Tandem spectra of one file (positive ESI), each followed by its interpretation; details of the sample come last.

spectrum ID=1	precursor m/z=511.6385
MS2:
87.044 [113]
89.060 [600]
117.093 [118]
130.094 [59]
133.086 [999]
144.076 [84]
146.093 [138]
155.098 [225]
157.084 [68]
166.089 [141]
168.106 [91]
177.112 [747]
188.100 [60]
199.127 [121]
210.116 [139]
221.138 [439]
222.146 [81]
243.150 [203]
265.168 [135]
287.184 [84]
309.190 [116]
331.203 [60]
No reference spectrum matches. No confident formula. Small ions: 89.060 C4H9O2+, 87.044 C4H7O2+. Eluted at 228 s.

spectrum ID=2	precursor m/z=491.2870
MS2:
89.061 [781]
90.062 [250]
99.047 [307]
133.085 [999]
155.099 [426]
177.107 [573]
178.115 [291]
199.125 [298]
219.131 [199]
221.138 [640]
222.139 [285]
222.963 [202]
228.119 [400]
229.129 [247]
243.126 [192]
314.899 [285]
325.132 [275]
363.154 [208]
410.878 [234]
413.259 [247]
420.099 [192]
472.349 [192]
Best ion formula, uncertain: C24H43O10+. This scan alone may not settle the call. Some main peaks are unassigned, so the spectrum may be mixed. Eluted at 228 s.

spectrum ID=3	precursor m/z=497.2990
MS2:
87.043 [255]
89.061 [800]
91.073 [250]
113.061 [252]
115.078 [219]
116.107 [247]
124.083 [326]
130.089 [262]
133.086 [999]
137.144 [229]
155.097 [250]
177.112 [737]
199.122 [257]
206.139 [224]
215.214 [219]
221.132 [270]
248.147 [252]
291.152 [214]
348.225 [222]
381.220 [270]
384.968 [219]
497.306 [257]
Best ion formula, uncertain: C23H45O11+. This ion alone may not settle the call. Some main peaks are unassigned, so the spectrum may be mixed. Eluted at 228 s.

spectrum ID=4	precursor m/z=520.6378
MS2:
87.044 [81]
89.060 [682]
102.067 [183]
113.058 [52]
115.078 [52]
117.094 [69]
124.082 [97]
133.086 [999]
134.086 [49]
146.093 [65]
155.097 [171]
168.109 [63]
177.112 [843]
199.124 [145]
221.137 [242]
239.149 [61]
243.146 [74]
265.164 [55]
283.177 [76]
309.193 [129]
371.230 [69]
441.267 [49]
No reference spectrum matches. No confident formula. Small ions: 89.060 C4H9O2+, 87.044 C4H7O2+. Eluted at 229 s.

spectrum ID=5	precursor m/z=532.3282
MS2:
80.054 [65]
89.059 [644] [C4H9O2+]
117.089 [114]
124.080 [69]
131.078 [114]
133.086 [999] [C6H13O3+]
144.075 [70]
152.055 [66] [C4H10NO5+]
155.098 [122]
166.091 [68]
175.096 [99] [C8H15O4+]
177.112 [794] [C8H17O4+]
199.124 [228]
210.120 [122]
221.139 [465] [C10H21O5+]
226.087 [69] [C14H12NO2+]
243.147 [162]
265.162 [275] [C12H25O6+]
294.696 [80]
309.186 [77]
353.227 [64]
437.224 [87]
Best ion formula, uncertain: C23H50NO12+. This ion alone may not settle the call. (p = 0.52). Eluted at 229 s.

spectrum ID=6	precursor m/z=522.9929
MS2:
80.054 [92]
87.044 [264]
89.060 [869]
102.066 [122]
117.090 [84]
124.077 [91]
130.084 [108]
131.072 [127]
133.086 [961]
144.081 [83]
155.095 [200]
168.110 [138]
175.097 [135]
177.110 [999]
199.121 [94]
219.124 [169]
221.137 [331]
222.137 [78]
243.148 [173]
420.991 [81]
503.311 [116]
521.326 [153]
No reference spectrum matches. No confident formula. Small ions: 89.060 C4H9O2+, 87.044 C4H7O2+. Eluted at 230 s.

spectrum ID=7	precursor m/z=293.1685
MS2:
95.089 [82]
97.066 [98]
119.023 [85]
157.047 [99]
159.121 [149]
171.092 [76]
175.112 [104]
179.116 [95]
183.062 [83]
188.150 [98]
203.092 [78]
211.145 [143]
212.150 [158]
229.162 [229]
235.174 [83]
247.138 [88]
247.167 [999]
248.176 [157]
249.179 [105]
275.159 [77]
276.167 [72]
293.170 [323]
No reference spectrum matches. Candidate ion formulas, none certain: C12H25N2O6+ 0.24. Precursor loses CO2 to 249.179. Small ions: 97.066 C6H9O+. Eluted at 230 s.

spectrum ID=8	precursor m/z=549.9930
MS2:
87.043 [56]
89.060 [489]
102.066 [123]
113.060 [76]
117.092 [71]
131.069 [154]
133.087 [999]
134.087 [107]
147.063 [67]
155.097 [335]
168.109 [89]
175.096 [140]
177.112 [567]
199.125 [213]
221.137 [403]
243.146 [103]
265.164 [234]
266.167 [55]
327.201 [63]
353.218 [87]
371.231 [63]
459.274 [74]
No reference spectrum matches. No confident formula. Small ions: 89.060 C4H9O2+, 87.043 C4H7O2+. Eluted at 232 s.

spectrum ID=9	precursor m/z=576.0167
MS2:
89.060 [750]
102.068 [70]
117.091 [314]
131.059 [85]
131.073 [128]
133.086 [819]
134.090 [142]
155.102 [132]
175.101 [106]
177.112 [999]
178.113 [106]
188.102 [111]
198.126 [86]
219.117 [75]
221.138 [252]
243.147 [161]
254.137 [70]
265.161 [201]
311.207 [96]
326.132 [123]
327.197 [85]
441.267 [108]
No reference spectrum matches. No confident formula. Small ions: 89.060 C4H9O2+. Eluted at 233 s.

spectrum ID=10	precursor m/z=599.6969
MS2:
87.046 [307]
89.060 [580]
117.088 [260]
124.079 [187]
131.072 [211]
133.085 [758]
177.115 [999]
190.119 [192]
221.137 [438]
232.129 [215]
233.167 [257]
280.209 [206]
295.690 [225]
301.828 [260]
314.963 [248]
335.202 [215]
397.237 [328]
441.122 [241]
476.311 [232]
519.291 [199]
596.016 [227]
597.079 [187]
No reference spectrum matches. No confident formula. Small ions: 89.060 C4H9O2+, 87.046 C4H7O2+. Eluted at 237 s.

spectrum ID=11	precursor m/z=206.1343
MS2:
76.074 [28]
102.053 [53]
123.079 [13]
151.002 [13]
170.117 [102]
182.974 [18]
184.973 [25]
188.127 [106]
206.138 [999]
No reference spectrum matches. No confident formula. Small ions: 76.074 C3H10NO+. Eluted at 239 s.

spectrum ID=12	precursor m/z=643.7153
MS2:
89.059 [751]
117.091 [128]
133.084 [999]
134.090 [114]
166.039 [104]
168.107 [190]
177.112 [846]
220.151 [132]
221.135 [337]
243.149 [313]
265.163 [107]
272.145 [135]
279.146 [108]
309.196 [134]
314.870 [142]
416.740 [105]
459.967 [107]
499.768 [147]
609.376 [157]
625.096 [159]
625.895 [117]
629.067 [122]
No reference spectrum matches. No confident formula. Small ions: 89.059 C4H9O2+. Eluted at 239 s.

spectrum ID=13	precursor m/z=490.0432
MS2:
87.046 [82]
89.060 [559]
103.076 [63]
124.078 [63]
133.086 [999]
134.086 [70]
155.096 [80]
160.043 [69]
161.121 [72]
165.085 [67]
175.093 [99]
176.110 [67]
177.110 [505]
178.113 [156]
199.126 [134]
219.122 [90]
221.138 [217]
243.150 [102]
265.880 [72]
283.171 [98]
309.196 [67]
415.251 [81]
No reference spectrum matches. No confident formula. Small ions: 89.060 C4H9O2+, 87.046 C4H7O2+. Eluted at 239 s.

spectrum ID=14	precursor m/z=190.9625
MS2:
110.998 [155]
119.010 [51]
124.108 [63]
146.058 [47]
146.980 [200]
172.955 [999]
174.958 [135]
Likely inorganic or metal-containing ion. (p = 0.80). Eluted at 240 s.

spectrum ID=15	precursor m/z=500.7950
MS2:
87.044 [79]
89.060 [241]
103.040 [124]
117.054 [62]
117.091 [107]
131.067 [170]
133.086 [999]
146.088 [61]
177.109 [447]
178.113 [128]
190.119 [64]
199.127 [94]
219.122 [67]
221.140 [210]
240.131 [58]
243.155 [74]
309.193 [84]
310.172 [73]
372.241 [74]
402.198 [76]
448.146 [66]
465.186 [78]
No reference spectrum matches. No confident formula. Small ions: 117.054 C5H9O3+, 89.060 C4H9O2+, 87.044 C4H7O2+. Eluted at 241 s.

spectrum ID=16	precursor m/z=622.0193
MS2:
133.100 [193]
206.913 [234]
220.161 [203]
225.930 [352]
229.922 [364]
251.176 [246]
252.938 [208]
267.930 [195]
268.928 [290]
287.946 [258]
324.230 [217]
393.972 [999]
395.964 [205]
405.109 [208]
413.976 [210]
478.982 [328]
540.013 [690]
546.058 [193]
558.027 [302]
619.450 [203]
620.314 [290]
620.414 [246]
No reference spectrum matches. No confident formula. Eluted at 242 s.

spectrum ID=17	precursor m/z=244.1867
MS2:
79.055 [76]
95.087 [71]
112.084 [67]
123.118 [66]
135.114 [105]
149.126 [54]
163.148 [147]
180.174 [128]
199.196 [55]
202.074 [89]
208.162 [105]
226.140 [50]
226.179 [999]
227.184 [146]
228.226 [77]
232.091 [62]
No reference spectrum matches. No confident formula. Small ions: 123.118 C9H15+, 95.087 C7H11+. Eluted at 244 s.

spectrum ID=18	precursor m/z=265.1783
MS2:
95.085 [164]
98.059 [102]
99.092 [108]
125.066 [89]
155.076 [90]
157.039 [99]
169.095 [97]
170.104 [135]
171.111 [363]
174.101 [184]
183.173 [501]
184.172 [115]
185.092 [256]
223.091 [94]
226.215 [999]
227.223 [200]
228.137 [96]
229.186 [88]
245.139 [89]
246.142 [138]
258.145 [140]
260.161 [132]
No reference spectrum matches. No confident formula. Small ions: 99.092 C5H11N2+. Eluted at 251 s.

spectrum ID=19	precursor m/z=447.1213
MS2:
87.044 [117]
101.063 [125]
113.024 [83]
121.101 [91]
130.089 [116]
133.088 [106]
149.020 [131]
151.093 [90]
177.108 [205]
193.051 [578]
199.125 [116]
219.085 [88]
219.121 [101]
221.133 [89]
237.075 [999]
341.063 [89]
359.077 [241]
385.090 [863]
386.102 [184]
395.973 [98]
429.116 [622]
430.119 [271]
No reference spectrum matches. No confident formula. Small ions: 113.024 C5H5O3+, 87.044 C4H7O2+. Eluted at 252 s.

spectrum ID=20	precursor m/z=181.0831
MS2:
95.037 [64]
95.051 [126]
95.070 [59]
97.967 [61]
121.029 [177] [C7H5O2+ (*C(=O)c1ccc(O)cc1)]
131.972 [41]
139.038 [999] [C7H7O3+ (C3H6 lost)]
140.046 [149]
140.087 [68]
141.962 [82]
162.053 [62]
181.086 [94] [C10H13O3+ precursor]
[M+H]+ of C10H12O3, probably Propylparaben, CCCOC(=O)c1ccc(O)cc1. (p = 0.74). Eluted at 253 s.
Possible structures for C10H12O3 [M+H]+ (probability): 0.74 Propylparaben, CCCOC(=O)c1ccc(O)cc1; 0.05 Isopropylparaben, CC(C)OC(=O)c1ccc(O)cc1; 0.21 other

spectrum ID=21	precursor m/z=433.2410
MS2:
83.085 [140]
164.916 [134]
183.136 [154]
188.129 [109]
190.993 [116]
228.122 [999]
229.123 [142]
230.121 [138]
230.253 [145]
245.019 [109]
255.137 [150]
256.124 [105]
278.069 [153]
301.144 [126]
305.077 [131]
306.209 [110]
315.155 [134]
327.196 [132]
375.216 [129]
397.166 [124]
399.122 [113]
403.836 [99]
Best ion formula, uncertain: C21H37O9+. This scan alone may not settle the call. Some main peaks are unassigned, so the spectrum may be mixed. Eluted at 253 s.

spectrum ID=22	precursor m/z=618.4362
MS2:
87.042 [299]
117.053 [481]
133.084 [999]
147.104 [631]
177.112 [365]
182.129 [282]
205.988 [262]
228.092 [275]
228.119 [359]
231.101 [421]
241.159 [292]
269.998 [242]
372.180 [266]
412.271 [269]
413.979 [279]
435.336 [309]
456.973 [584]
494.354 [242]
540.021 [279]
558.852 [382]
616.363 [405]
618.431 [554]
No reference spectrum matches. No confident formula. Small ions: 117.053 C5H9O3+, 87.042 C4H7O2+. Eluted at 253 s.

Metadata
Organism or sample type: Homo sapiens
Instrument: maXis
Study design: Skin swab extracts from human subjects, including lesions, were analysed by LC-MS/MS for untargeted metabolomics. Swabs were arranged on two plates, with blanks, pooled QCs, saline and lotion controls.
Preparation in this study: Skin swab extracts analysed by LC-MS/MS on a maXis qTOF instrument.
Sample: material: skin swab extract
Title: skin swabs
